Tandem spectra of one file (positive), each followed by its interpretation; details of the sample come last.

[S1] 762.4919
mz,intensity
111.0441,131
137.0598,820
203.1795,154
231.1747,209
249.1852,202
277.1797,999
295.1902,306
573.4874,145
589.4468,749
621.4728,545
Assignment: Neutral losses: C2H8NO4P to 621.4728. Low-mass fragments fit 111.0441 C6H7O2+. Observed at 5.2 min.

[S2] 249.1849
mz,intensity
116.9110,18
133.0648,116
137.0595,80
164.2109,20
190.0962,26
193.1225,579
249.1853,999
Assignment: Tentatively 3',5'-Bis(tert-butyl)-4'-hydroxyacetophenone, CC(=O)c1cc(C(C)(C)C)c(O)c(C(C)(C)C)c1 (C16H24O2, [M+H]+). Estimated probability 0.59. Observed at 5.2 min.
Peaks: m/z 133.0648 C9H9O+ (C7H16O lost); m/z 137.0595 C8H9O2+ (C8H16 lost); m/z 193.1225 C12H17O2+ (C4H8 lost); m/z 249.1853 C16H25O2+ precursor
Structure candidates for C16H24O2 [M+H]+, most likely first: 3',5'-Bis(tert-butyl)-4'-hydroxyacetophenone, CC(=O)c1cc(C(C)(C)C)c(O)c(C(C)(C)C)c1, p=0.59; 2,5-bis(3-methylbutyl)cyclohexa-2,5-diene-1,4-dione, CC(C)CCC1=CC(=O)C(CCC(C)C)=CC1=O, p=0.05; 1-(3,5-dibutyl-4-hydroxyphenyl)ethanone, CCCCc1cc(C(C)=O)cc(CCCC)c1O, p=0.03; something else, p=0.33

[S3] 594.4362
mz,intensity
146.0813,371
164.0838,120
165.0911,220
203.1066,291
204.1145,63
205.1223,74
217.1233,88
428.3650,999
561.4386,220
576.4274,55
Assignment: Formula candidates: C34H60NO7+ (92% of fragment height). Top candidate: [M+H]+ of C34H59NO7. Assuming C34H60NO7+: main product ions: 576.4274 C34H58NO6+, 217.1233 C14H17O2+, 205.1223 C13H17O2+, 203.1066 C13H15O2+, 165.0911 C10H13O2+, 146.0813 C6H12NO3+. Observed at 5.2 min.

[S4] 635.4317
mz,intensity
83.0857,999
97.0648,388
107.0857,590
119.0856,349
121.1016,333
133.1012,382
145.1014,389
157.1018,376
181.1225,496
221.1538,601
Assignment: Formula candidates: C40H59O6+ (100% of fragment height). Top candidate: [M+H]+ of C40H58O6. Assuming C40H59O6+: fragment formulas: 221.1538 C14H21O2+, 181.1225 C11H17O2+, 157.1018 C12H13+, 145.1014 C11H13+, 133.1012 C10H13+, 121.1016 C9H13+, 119.0856 C9H11+, 107.0857 C8H11+, 97.0648 C6H9O+, 83.0857 C6H11+. Observed at 5.3 min.

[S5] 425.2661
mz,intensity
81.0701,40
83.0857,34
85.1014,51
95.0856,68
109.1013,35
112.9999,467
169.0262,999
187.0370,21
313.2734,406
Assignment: Tentatively CCCCCCCCCCCCCCCC(=O)OCC(O)COP(=O)(O)OC or a related isomer (C20H41O7P, [M+H]+). Estimated probability 0.62. Observed at 5.3 min.
Peaks: m/z 85.1014 C6H13+; m/z 95.0856 C7H11+; m/z 112.9999 CH6O4P+; m/z 169.0262 C4H10O5P+; m/z 313.2734 C19H37O3+ (CH5O4P lost)
Structure candidates for C20H41O7P [M+H]+, most likely first: CCCCCCCCCCCCCCCC(=O)OCC(O)COP(=O)(O)OC, p=0.62; CCCCCCCCCCCCCCCC(=O)OC(CO)COP(=O)(O)OC (in silico), p=0.05; something else, p=0.33

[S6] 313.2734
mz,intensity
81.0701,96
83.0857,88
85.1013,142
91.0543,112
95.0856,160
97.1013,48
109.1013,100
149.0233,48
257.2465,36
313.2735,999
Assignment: Likely the lipid MG 16:0 (C19H38O4, [M+H-H2O]+). Estimated probability 0.85. Observed at 5.3 min.
Peaks: m/z 81.0701 C6H9+; m/z 83.0857 C6H11+; m/z 85.1013 C6H13+; m/z 91.0543 C7H7+; m/z 95.0856 C7H11+; m/z 97.1013 C7H13+; m/z 109.1013 C8H13+; m/z 313.2735 C19H37O3+ precursor

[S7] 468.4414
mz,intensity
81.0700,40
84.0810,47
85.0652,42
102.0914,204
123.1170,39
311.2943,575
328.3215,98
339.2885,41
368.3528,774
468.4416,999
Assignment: [M+H]+ of C29H57NO3; probably CCCCCCCCCCCCCCCCCC(=O)OCCN1C(C)(C)CC(O)CC1(C)C or a near isomer. Estimated probability 0.71. Observed at 5.3 min.
Peaks: m/z 81.0700 C6H9+; m/z 84.0810 C5H10N+; m/z 85.0652 C5H9O+; m/z 102.0914 C5H12NO+; m/z 123.1170 C9H15+; m/z 311.2943 C20H39O2+ (C9H19NO lost); m/z 328.3215 C20H42NO2+ (C9H16O lost); m/z 339.2885 C21H39O3+ (C8H19N lost); m/z 368.3528 C23H46NO2+ (C6H12O lost); m/z 468.4416 C29H58NO3+ precursor
Structure candidates for C29H57NO3 [M+H]+, most likely first: CCCCCCCCCCCCCCCCCC(=O)OCCN1C(C)(C)CC(O)CC1(C)C, p=0.71; something else, p=0.29

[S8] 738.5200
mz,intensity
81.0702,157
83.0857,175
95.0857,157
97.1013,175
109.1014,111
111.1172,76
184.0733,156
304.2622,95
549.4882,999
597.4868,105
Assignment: Low-mass fragments fit 111.1172 C8H15+, 109.1014 C8H13+, 97.1013 C7H13+, 95.0857 C7H11+, 83.0857 C6H11+, 81.0702 C6H9+. Observed at 5.3 min.

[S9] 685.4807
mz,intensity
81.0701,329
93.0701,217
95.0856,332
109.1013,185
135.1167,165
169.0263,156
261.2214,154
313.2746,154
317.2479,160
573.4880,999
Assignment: Tentatively CCC=CCC=CCC=CCCCCCCCC(=O)OC(COC(=O)CCCCCCCCCCCCCCC)COP(=O)(O)OC or a related isomer (C38H69O8P, [M+H]+). Estimated probability 0.56. Observed at 5.3 min.
Peaks: m/z 81.0701 C6H9+; m/z 93.0701 C7H9+; m/z 95.0856 C7H11+; m/z 109.1013 C8H13+; m/z 135.1167 C10H15+; m/z 169.0263 C4H10O5P+; m/z 261.2214 C18H29O+; m/z 313.2746 C19H37O3+; m/z 317.2479 C21H33O2+; m/z 573.4880 C37H65O4+ (CH5O4P lost)
Structure candidates for C38H69O8P [M+H]+, most likely first: CCC=CCC=CCC=CCCCCCCCC(=O)OC(COC(=O)CCCCCCCCCCCCCCC)COP(=O)(O)OC, p=0.56; CCC=CCC=CCC=CCCCCCCCC(=O)OCC(COP(=O)(O)OC)OC(=O)CCCCCCCCCCCCCCC (in silico), p=0.05; something else, p=0.39

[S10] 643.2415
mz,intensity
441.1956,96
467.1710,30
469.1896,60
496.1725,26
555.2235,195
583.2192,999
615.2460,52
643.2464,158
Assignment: Likely formula C34H34N4O9 ([M+H]+, ion C34H35N4O9+). Estimated probability 0.84. Observed at 5.4 min.
Peaks: m/z 441.1956 C31H25N2O+; m/z 469.1896 C32H25N2O2+ (C2H10N2O7 lost); m/z 555.2235 C31H31N4O6+ (C3H4O3 lost); m/z 583.2192 C32H31N4O7+ (C2H4O2 lost); m/z 615.2460 C33H35N4O8+ (CO lost); m/z 643.2464 C34H35N4O9+ precursor

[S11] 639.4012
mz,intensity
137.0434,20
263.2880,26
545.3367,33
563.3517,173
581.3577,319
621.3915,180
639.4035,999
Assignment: Ion formula probably C40H56NaO5+. This ion alone may not settle the call. Observed at 5.4 min.

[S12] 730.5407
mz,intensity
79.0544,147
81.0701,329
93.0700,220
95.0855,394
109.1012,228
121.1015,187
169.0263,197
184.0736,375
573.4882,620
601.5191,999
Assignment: Likely formula C40H76NO8P ([M+H]+, ion C40H77NO8P+). Estimated probability 0.90. Observed at 5.4 min.
Peaks: m/z 79.0544 C6H7+; m/z 81.0701 C6H9+; m/z 93.0700 C7H9+; m/z 95.0855 C7H11+; m/z 109.1012 C8H13+; m/z 121.1015 C9H13+; m/z 169.0263 C4H10O5P+; m/z 184.0736 C5H15NO4P+; m/z 573.4882 C37H65O4+ (C3H12NO4P lost); m/z 601.5191 C39H69O4+ (CH8NO4P lost)
Structure candidates for C40H73O8P [M+NH4]+, most likely first: CCC=CCC=CCC=CCCCCCCCC(=O)OC(COC(=O)CCCCCCCCCCCCCCCCC)COP(=O)(O)OC, p=0.19; something else, p=0.81

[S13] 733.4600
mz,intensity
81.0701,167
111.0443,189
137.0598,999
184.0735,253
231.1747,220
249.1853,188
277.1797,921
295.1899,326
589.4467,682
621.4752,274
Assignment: Low-mass fragments fit 111.0443 C6H7O2+, 81.0701 C6H9+. Observed at 5.4 min.

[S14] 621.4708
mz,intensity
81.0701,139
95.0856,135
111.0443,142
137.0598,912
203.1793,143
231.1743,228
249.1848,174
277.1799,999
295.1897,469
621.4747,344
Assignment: Ion formula probably C37H65O7+. Estimated probability 0.64. Observed at 5.5 min.
Peaks: m/z 81.0701 C6H9+; m/z 95.0856 C7H11+; m/z 111.0443 C6H7O2+; m/z 137.0598 C8H9O2+; m/z 203.1793 C15H23+; m/z 231.1743 C16H23O+; m/z 249.1848 C16H25O2+; m/z 277.1799 C17H25O3+; m/z 295.1897 C17H27O4+; m/z 621.4747 C37H65O7+ precursor

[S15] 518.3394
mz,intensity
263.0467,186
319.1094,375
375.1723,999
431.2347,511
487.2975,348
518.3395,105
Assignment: Formula candidates: C30H49NO4P+ (100% of fragment height). Neutral losses: CH5N to 487.2975. Observed at 5.5 min.

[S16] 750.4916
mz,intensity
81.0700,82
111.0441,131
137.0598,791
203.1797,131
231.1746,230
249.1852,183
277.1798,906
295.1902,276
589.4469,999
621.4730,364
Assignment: Formula candidates: C38H73NO11P+ (100% of fragment height). Low-mass fragments fit 111.0441 C6H7O2+, 81.0700 C6H9+. Observed at 5.5 min.

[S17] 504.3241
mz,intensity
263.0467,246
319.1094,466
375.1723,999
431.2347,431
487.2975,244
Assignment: Tentatively CC(C)(C)c1cc2c(c(C(C)(C)C)c1)OP(=O)(O)Oc1c(cc(C(C)(C)C)cc1C(C)(C)C)C2 (C29H43O4P, [M+NH4]+). Estimated probability 0.63. Observed at 5.5 min.
Peaks: m/z 263.0467 C13H12O4P+; m/z 319.1094 C17H20O4P+ (C12H27N lost); m/z 375.1723 C21H28O4P+ (C8H19N lost); m/z 431.2347 C25H36O4P+ (C4H11N lost); m/z 487.2975 C29H44O4P+ (NH3 lost)
Structure candidates for C29H43O4P [M+NH4]+, most likely first: CC(C)(C)c1cc2c(c(C(C)(C)C)c1)OP(=O)(O)Oc1c(cc(C(C)(C)C)cc1C(C)(C)C)C2, p=0.63; something else, p=0.37

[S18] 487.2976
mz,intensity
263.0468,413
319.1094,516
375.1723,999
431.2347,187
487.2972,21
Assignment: Tentatively CC(C)(C)c1cc2c(c(C(C)(C)C)c1)OP(=O)(O)Oc1c(cc(C(C)(C)C)cc1C(C)(C)C)C2 (C29H43O4P, [M+H]+). Class: Organic phosphoric acids and derivatives. Estimated probability 0.54. Observed at 5.5 min.
Peaks: m/z 263.0468 C13H12O4P+; m/z 319.1094 C17H20O4P+ (C12H24 lost); m/z 375.1723 C21H28O4P+ (C8H16 lost); m/z 431.2347 C25H36O4P+ (C4H8 lost); m/z 487.2972 C29H44O4P+ precursor
Structure candidates for C29H43O4P [M+H]+, most likely first: CC(C)(C)c1cc2c(c(C(C)(C)C)c1)OP(=O)(O)Oc1c(cc(C(C)(C)C)cc1C(C)(C)C)C2, p=0.54; CC(C)(C)c1ccc2c(C(C)(C)C)c1Cc1c(C(C)(C)C)ccc(c1C(C)(C)C)OP(=O)(O)O2, p=0.04; COP1(=O)Oc2c(cc(C(C)(C)C)cc2C(C)(C)C)-c2cc(C(C)(C)C)cc(C(C)(C)C)c2O1, p=0.04; CC(C)(C)c1cc2c(c(C(C)(C)C)c1)Cc1c(cc(C(C)(C)C)cc1C(C)(C)C)OP(=O)(O)O2, p=0.04; something else, p=0.34

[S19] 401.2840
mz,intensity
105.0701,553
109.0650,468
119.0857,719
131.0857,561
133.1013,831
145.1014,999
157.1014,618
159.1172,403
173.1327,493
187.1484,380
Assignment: Formula candidates: C29H37O+ (100% of fragment height). Assuming C29H37O+: fragments: 187.1484 C14H19+, 173.1327 C13H17+, 159.1172 C12H15+, 157.1014 C12H13+, 145.1014 C11H13+, 133.1013 C10H13+, 131.0857 C10H11+, 119.0857 C9H11+, 109.0650 C7H9O+, 105.0701 C8H9+. Observed at 5.5 min.

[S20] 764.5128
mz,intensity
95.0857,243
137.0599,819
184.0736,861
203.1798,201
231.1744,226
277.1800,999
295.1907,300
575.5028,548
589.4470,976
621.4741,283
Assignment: Low-mass fragments fit 95.0857 C7H11+. Observed at 5.6 min.

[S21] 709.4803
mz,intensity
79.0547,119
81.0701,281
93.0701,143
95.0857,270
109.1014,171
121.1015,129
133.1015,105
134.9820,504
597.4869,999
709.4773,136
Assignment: Likely formula C38H71O8P ([M+Na]+, ion C38H71NaO8P+). Class: Glycerophospholipids. Estimated probability 0.93. Observed at 5.6 min.
Peaks: m/z 79.0547 C6H7+; m/z 81.0701 C6H9+; m/z 93.0701 C7H9+; m/z 95.0857 C7H11+; m/z 109.1014 C8H13+; m/z 121.1015 C9H13+; m/z 133.1015 C10H13+; m/z 134.9820 CH5NaO4P+; m/z 709.4773 C38H71NaO8P+ precursor
Structure candidates for C38H71O8P [M+Na]+, most likely first: CCCCCC=CCC=CCCCCCCCC(=O)OC(COC(=O)CCCCCCCCCCCCCCC)COP(=O)(O)OC, p=0.30; CCCCCC=CCC=CCCCCCCCC(=O)OCC(COP(=O)(O)OC)OC(=O)CCCCCCCCCCCCCCC (in silico), p=0.05; CCCCCCC=CCC=CCCCCCCCC(=O)OC(COC(=O)CCCCCCCCCCCCCC)COP(=O)(O)OC, p=0.04; CCCCCC=CCC=CCCCCCCCCCC(=O)OC(COC(=O)CCCCCCCCCCCCC)COP(=O)(O)OC, p=0.03; something else, p=0.58

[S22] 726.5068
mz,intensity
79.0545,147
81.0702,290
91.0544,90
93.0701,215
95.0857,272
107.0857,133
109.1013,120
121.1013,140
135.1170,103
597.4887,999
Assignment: Tentatively CCC=CCC=CCC=CCCCCCCCC(=O)OC(COC(=O)CCCCCCCC=CCC=CCCCCC)COP(=O)(O)OC or a related isomer (C40H69O8P, [M+NH4]+). Class: Glycerophospholipids. Estimated probability 0.66. Observed at 5.6 min.
Peaks: m/z 79.0545 C6H7+; m/z 81.0702 C6H9+; m/z 91.0544 C7H7+; m/z 93.0701 C7H9+; m/z 95.0857 C7H11+; m/z 107.0857 C8H11+; m/z 109.1013 C8H13+; m/z 121.1013 C9H13+; m/z 135.1170 C10H15+; m/z 597.4887 C39H65O4+ (CH8NO4P lost)
Structure candidates for C40H69O8P [M+NH4]+, most likely first: CCC=CCC=CCC=CCCCCCCCC(=O)OC(COC(=O)CCCCCCCC=CCC=CCCCCC)COP(=O)(O)OC, p=0.66; CCC=CCC=CCC=CCCCCCCCCCC(=O)OC(COC(=O)CCCCCCCC=CCC=CCCC)COP(=O)(O)OC, p=0.04; something else, p=0.30

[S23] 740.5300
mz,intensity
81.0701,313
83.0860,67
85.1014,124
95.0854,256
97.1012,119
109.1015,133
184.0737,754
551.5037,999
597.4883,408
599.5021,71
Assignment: Low-mass fragments fit 109.1015 C8H13+, 97.1012 C7H13+, 95.0854 C7H11+, 85.1014 C6H13+, 83.0860 C6H11+, 81.0701 C6H9+. Observed at 5.6 min.

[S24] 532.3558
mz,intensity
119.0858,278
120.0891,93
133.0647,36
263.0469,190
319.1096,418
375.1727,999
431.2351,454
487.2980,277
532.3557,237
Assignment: Neutral losses: C2H7N to 487.2980. Low-mass fragments fit 119.0858 C9H11+. Observed at 5.6 min.

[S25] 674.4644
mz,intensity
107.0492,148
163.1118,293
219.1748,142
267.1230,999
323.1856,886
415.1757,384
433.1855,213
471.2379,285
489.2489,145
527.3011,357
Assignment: [M+NH4]+ of C39H60O8, probably CC(C)(C)c1cc(CCC(=O)OCC(CO)(CO)COC(=O)CCc2cc(C(C)(C)C)c(O)c(C(C)(C)C)c2)cc(C(C)(C)C)c1O. Estimated probability 0.77. Observed at 5.6 min.
Peaks: m/z 107.0492 C7H7O+ hydroxybenzyl; m/z 163.1118 C11H15O+; m/z 219.1748 C15H23O+; m/z 267.1230 C14H19O5+; m/z 323.1856 C18H27O5+; m/z 433.1855 C23H29O8+; m/z 489.2489 C27H37O8+ (C12H27N lost)
Structure candidates for C39H60O8 [M+NH4]+, most likely first: CC(C)(C)c1cc(CCC(=O)OCC(CO)(CO)COC(=O)CCc2cc(C(C)(C)C)c(O)c(C(C)(C)C)c2)cc(C(C)(C)C)c1O, p=0.77; something else, p=0.23

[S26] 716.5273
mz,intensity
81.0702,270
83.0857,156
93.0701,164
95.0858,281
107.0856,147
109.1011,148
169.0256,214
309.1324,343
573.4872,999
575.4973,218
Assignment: Low-mass fragments fit 109.1011 C8H13+, 107.0856 C8H11+, 95.0858 C7H11+, 93.0701 C7H9+, 83.0857 C6H11+, 81.0702 C6H9+. Observed at 5.7 min.

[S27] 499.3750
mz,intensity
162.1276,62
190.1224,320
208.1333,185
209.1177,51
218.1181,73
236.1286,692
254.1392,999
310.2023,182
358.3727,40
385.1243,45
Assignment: Ion formula probably C27H51N2O6+. Estimated probability 0.61. Observed at 5.7 min.
Peaks: m/z 162.1276 C11H16N+; m/z 190.1224 C12H16NO+; m/z 208.1333 C12H18NO2+; m/z 209.1177 C12H17O3+; m/z 218.1181 C13H16NO2+; m/z 236.1286 C13H18NO3+; m/z 254.1392 C13H20NO4+; m/z 310.2023 C17H28NO4+ (C10H23NO2 lost)

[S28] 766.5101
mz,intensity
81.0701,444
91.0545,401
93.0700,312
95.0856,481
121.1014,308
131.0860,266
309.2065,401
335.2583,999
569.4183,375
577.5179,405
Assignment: Low-mass fragments fit 131.0860 C10H11+, 121.1014 C9H13+, 95.0856 C7H11+, 93.0700 C7H9+, 91.0545 C7H7+, 81.0701 C6H9+. Possible markers: 91.0545 (benzyl or tropylium). Observed at 5.7 min.

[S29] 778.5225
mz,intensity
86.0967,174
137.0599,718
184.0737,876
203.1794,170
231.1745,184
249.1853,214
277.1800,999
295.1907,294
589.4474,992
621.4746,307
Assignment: Low-mass fragments fit 137.0599 C8H9O2+, 86.0967 C5H12N+. Observed at 5.8 min.

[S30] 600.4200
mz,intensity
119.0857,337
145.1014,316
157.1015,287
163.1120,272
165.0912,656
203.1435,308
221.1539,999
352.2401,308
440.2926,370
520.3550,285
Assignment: Low-mass fragments fit 163.1120 C11H15O+, 157.1015 C12H13+, 145.1014 C11H13+, 119.0857 C9H11+. Observed at 5.8 min.

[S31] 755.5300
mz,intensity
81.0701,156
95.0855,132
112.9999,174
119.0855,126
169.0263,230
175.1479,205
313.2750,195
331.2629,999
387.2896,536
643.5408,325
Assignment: Low-mass fragments fit 119.0855 C9H11+, 95.0855 C7H11+, 81.0701 C6H9+. Observed at 5.8 min.

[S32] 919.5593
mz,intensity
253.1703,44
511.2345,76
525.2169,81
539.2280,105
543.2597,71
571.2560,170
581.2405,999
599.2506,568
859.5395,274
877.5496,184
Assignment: Ion formula probably C55H75N4O8+. Estimated probability 0.63. Observed at 5.9 min.
Peaks: m/z 253.1703 C17H21N2+; m/z 539.2280 C31H31N4O5+; m/z 543.2597 C31H35N4O5+; m/z 571.2560 C32H35N4O6+; m/z 581.2405 C33H33N4O6+; m/z 599.2506 C33H35N4O7+; m/z 859.5395 C53H71N4O6+ (C2H4O2 lost); m/z 877.5496 C53H73N4O7+ (C2H2O lost)

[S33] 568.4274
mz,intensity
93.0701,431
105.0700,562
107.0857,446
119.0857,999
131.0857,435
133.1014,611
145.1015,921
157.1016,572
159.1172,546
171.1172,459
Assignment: Formula candidates: C38H54N3O+ (100% of fragment height). Low-mass fragments fit 171.1172 C13H15+, 159.1172 C12H15+, 157.1016 C12H13+, 145.1015 C11H13+, 133.1014 C10H13+, 131.0857 C10H11+, 119.0857 C9H11+, 107.0857 C8H11+, 105.0700 C8H9+, 93.0701 C7H9+. Observed at 5.9 min.

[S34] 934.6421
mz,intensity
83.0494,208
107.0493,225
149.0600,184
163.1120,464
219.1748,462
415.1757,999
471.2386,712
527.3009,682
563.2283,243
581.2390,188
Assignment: [M+NH4]+ of C56H84O10, probably CC(C)(C)c1cc(CCC(=O)OCC(CO)(COC(=O)CCc2cc(C(C)(C)C)c(O)c(C(C)(C)C)c2)COC(=O)CCc2cc(C(C)(C)C)c(O)c(C(C)(C)C)c2)cc(C(C)(C)C)c1O. Estimated probability 0.75. Observed at 5.9 min.
Peaks: m/z 83.0494 C5H7O+; m/z 107.0493 C7H7O+ hydroxybenzyl; m/z 149.0600 C9H9O2+; m/z 163.1120 C11H15O+; m/z 219.1748 C15H23O+; m/z 415.1757 C23H27O7+; m/z 471.2386 C27H35O7+; m/z 527.3009 C31H43O7+; m/z 581.2390 C32H37O10+
Structure candidates for C56H84O10 [M+NH4]+, most likely first: CC(C)(C)c1cc(CCC(=O)OCC(CO)(COC(=O)CCc2cc(C(C)(C)C)c(O)c(C(C)(C)C)c2)COC(=O)CCc2cc(C(C)(C)C)c(O)c(C(C)(C)C)c2)cc(C(C)(C)C)c1O, p=0.75; something else, p=0.25

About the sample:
Organism: Cucumis melo
MS platform: Q Exactive
Study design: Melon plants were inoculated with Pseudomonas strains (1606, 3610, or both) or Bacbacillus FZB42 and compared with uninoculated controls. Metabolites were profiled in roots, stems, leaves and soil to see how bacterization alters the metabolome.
Treatment: Pseudomonas 1606 and 3610 together
Material: stem 1
Title: bacterized plants
